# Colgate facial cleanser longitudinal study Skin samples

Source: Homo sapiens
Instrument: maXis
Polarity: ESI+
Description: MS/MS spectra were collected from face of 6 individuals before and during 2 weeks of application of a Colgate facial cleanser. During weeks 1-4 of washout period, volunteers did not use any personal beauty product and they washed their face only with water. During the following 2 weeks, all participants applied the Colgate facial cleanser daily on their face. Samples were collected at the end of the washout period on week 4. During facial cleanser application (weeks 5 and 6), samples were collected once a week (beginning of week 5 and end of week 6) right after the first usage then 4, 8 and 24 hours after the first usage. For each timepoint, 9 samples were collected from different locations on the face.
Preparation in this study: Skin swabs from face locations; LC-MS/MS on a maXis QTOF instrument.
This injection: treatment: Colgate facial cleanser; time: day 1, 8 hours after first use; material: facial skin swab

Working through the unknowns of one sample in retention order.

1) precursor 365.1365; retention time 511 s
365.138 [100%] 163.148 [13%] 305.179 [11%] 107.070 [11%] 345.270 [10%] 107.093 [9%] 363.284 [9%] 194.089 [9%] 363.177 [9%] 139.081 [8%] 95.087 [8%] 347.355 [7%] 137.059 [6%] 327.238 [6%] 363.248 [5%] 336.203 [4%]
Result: Best ion formula, uncertain: C20H22NaO5+. This ion alone may not settle the call.

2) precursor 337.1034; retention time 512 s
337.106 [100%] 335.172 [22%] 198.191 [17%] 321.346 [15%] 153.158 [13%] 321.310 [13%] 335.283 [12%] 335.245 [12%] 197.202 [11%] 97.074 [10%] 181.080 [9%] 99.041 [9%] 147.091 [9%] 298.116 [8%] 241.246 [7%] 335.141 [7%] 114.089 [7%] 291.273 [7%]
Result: Best ion formula, uncertain: C18H18NaO5+. This scan alone may not settle the call.

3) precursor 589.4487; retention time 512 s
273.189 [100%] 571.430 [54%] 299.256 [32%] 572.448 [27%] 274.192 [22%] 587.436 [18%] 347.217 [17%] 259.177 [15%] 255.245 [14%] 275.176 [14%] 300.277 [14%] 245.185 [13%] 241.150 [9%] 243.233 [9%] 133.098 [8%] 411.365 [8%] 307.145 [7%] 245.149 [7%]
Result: Best ion formula, uncertain: C36H61O6+. This scan alone may not settle the call.

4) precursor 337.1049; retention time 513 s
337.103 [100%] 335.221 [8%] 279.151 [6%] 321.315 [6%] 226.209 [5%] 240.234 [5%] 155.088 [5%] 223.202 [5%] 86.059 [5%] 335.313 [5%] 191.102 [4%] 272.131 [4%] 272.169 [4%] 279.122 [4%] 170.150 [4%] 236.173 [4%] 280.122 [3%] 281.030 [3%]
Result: Best ion formula, uncertain: C18H18NaO5+. This scan alone may not settle the call.

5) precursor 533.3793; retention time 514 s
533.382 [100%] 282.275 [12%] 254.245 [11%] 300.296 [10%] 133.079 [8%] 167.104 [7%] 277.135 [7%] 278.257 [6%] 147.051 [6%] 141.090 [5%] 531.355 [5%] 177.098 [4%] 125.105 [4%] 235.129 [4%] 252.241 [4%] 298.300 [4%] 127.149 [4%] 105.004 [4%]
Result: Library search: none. No formula scored well. By mass alone: 127.149 C9H19+.

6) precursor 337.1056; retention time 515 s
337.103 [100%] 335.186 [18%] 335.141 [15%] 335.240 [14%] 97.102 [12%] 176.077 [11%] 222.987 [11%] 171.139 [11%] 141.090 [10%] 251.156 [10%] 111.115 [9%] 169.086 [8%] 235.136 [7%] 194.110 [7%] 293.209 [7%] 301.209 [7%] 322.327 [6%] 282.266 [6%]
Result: Best ion formula, uncertain: C18H18NaO5+. This scan alone may not settle the call.

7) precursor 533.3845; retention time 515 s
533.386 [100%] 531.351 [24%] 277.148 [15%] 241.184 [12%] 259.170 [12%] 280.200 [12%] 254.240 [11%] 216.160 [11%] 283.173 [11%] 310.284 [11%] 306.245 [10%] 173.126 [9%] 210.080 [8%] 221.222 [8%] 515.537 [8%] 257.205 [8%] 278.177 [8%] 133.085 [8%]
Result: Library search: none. No formula scored well.

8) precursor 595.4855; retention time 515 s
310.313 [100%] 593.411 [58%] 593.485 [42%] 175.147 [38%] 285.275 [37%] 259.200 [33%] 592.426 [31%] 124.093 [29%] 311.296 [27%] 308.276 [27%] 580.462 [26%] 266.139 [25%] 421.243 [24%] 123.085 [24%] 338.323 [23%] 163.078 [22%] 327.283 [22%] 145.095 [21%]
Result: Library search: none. No formula scored well.

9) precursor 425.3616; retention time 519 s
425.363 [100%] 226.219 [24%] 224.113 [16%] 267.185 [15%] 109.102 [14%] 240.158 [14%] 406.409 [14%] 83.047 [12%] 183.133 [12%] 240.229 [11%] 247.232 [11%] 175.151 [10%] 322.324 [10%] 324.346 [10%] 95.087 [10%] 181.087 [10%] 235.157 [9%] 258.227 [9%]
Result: Best ion formula, uncertain: C26H49O4+. This scan alone may not settle the call.

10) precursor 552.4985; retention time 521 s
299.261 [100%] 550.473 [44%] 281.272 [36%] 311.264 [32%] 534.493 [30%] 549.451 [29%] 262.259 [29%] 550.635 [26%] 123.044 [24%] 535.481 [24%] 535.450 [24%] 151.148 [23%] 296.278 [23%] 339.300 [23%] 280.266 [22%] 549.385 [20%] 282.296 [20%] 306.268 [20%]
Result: Best ion formula, uncertain: C34H66NO4+.

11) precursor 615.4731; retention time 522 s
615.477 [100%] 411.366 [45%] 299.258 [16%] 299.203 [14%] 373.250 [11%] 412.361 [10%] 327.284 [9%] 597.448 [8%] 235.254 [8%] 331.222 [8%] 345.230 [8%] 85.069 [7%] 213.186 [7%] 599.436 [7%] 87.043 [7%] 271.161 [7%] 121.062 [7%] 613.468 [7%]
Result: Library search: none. No formula scored well. By mass alone: 87.043 C4H7O2+.

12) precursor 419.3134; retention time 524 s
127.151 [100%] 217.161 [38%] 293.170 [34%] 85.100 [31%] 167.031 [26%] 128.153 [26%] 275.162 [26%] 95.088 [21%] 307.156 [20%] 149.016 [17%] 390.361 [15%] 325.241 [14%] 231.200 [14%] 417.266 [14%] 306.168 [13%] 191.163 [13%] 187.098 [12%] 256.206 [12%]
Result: Best ion formula, uncertain: C26H43O4+. This scan alone may not settle the call. Some main peaks are unassigned, so the spectrum may be mixed.

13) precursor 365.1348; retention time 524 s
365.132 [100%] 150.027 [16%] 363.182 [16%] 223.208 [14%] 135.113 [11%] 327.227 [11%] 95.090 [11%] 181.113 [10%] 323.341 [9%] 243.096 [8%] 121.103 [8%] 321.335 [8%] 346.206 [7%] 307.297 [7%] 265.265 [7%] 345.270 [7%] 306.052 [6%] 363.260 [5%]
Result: Best ion formula, uncertain: C20H22NaO5+. This ion alone may not settle the call.

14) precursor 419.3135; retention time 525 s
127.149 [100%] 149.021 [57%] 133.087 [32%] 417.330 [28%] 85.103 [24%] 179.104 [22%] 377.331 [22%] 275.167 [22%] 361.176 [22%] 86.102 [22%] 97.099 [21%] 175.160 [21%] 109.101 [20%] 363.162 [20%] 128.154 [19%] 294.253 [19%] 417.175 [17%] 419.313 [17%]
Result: Ion formula C26H43O4+; adduct and structure open. This scan alone may not settle the call. Some main peaks are unassigned, so the spectrum may be mixed.

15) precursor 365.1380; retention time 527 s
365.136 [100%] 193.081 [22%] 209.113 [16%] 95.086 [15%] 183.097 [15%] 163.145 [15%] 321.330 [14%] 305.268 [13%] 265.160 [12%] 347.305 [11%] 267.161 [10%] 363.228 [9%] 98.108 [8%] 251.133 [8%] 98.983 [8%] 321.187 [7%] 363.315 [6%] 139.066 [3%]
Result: Best ion formula, uncertain: C20H22NaO5+. This ion alone may not settle the call.

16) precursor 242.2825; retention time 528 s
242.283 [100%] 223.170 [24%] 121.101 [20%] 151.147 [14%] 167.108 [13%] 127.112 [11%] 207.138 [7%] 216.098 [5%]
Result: Best ion formula, uncertain: C16H36N+. This scan alone may not settle the call.

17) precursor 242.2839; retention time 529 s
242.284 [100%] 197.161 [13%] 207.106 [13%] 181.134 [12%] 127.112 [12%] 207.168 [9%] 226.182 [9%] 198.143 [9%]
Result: Ion formula C16H36N+; adduct and structure open.

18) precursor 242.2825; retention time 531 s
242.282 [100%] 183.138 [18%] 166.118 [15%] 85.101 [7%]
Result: Best ion formula, uncertain: C16H36N+.

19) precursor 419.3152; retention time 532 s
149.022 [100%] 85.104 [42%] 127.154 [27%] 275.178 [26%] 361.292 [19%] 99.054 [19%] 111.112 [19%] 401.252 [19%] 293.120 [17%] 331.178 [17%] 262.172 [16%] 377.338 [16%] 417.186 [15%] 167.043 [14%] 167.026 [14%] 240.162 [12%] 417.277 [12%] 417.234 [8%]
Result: Likely formula C26H42O4 ([M+H]+, ion C26H43O4+). Some main peaks are unassigned, so the spectrum may be mixed.

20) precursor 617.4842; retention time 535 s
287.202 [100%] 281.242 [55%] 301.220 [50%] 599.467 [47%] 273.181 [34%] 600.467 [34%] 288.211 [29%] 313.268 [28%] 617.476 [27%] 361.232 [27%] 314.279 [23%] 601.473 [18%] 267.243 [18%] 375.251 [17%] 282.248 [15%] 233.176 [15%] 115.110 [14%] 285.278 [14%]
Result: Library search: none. No formula scored well.

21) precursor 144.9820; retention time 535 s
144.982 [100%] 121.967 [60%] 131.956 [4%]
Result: Best ion formula, uncertain: C5H2N2NaS+. This scan alone may not settle the call.

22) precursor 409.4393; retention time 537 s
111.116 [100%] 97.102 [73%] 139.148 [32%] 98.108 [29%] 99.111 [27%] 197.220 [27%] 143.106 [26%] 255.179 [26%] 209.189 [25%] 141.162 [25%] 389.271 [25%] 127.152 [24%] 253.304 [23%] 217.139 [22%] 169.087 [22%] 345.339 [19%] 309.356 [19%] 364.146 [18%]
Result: Tentatively the lipid FOH 28:1 (C28H56O, [M+H]+). Some main peaks are unassigned, so the spectrum may be mixed.

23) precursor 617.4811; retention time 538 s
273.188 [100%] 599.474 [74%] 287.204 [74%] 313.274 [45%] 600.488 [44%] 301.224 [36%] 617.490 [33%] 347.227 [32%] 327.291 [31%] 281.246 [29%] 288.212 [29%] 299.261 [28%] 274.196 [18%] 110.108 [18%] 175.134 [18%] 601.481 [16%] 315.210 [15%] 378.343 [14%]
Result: Best ion formula, uncertain: C38H65O6+. This scan alone may not settle the call. Some main peaks are unassigned, so the spectrum may be mixed.

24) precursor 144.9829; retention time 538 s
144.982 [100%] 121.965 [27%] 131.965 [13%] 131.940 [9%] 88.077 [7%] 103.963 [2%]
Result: Ion formula C5H2N2NaS+; adduct and structure open.

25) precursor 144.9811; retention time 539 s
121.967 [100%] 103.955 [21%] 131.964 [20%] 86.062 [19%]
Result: Reads as inorganic or metal-containing ion.
